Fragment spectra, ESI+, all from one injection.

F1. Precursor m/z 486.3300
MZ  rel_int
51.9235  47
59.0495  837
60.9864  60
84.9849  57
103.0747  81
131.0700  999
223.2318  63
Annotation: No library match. Formula: undetermined. Low-mass fragments fit 131.0700 C6H11O3+, 59.0495 C3H7O+. tR 4.0 min.

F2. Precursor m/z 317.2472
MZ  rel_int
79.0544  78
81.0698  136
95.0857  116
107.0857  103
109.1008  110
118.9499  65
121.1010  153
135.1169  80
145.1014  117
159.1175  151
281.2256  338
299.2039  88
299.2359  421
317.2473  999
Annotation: [M+H]+ of C21H32O2; best candidate, uncertain: pregnenolone, CC(=O)C1CCC2C3CC=C4CC(O)CCC4(C)C3CCC12C. Class: Steroids and steroid derivatives. tR 4.4 min.
Chance of each structure: pregnenolone, CC(=O)C1CCC2C3CC=C4CC(O)CCC4(C)C3CCC12C as [M+H]+: 0.65 | CC(=O)C1CCC2C3CC(O)C4CC(O)CCC4(C)C3CCC12C as [M+H-H2O]+: 0.03 | CC12CCC(O)CC1CCC1C2CCC23CCC(=O)C2CCC13 as [M+H]+: 0.03 | CC=C1CCC2C3C(O)C(O)C4CC(O)CCC4(C)C3CCC12C as [M+H-H2O]+: 0.03 | something else: 0.26
Peak assignments: 79.0544 C6H7+ | 81.0698 C6H9+ | 95.0857 C7H11+ | 107.0857 C8H11+ | 109.1008 C8H13+ | 121.1010 C9H13+ | 135.1169 C10H15+ | 145.1014 C11H13+ | 159.1175 C12H15+ | 281.2256 C21H29+ loss of 2 H2O | 299.2359 C21H31O+ loss of H2O | 317.2473 precursor

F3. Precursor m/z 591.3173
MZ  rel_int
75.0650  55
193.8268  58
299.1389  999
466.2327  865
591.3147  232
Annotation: Ion formula probably C33H43N4O6+. tR 4.4 min.
Peak assignments: 299.1389 C17H19N2O3+ | 466.2327 C26H32N3O5+ | 591.3147 precursor

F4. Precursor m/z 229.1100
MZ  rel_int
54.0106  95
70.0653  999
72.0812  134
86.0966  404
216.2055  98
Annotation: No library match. Candidate ion formulas, none certain: C11H18ClN2O+ 0.31. Low-mass fragments fit 86.0966 C5H12N+, 72.0812 C4H10N+, 70.0653 C4H8N+. Possible markers: 86.0966 (leucine or isoleucine immonium), 70.0653 (proline immonium). tR 2.2 min.

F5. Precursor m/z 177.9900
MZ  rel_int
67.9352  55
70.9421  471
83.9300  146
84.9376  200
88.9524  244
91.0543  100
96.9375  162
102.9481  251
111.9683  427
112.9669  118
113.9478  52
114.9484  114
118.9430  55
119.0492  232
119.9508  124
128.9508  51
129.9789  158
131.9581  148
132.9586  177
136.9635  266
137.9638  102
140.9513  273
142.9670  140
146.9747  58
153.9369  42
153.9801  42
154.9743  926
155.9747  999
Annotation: Reads as inorganic or metal-containing ion. tR 11.9 min.

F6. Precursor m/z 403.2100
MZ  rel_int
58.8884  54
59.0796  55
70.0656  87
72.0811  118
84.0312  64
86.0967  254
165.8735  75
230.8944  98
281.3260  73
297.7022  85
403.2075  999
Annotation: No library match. Formula: undetermined. Low-mass fragments fit 86.0967 C5H12N+, 72.0811 C4H10N+, 70.0656 C4H8N+. Possible markers: 86.0967 (leucine or isoleucine immonium), 70.0656 (proline immonium). tR 2.4 min.

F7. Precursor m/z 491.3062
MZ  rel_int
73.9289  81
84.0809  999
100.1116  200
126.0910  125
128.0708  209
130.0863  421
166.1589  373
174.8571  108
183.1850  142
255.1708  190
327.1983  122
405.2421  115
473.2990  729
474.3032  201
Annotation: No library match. Formula: undetermined. Low-mass fragments fit 166.1589 C11H20N+, 130.0863 C6H12NO2+, 128.0708 C6H10NO2+, 126.0910 C7H12NO+, 100.1116 C6H14N+, 84.0809 C5H10N+. Possible markers: 84.0809 (lysine or pipecolate immonium). tR 4.7 min.

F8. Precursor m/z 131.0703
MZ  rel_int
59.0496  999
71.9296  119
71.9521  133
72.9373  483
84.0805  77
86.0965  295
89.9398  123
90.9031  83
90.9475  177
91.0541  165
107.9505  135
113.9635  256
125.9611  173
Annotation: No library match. Formula: undetermined. Low-mass fragments fit 59.0496 C3H7O+. tR 3.5 min.

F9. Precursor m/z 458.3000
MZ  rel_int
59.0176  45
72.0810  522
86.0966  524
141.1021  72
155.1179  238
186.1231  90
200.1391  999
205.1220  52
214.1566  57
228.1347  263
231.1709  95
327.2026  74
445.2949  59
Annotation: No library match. Candidate ion formulas, none certain: C26H40N3O4+ 0.11. Low-mass fragments fit 155.1179 C8H15N2O+, 141.1021 C7H13N2O+, 86.0966 C5H12N+, 72.0810 C4H10N+. Possible markers: 86.0966 (leucine or isoleucine immonium). tR 3.0 min.

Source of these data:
Organism or sample type: Rattus norvegicus
Acquired on: Q Exactive
Material: cecum
Method: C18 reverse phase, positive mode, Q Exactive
Extract: 50% MeOH
Setting: site NY
Dataset: CMI - SEED - Cecum Metabolomics
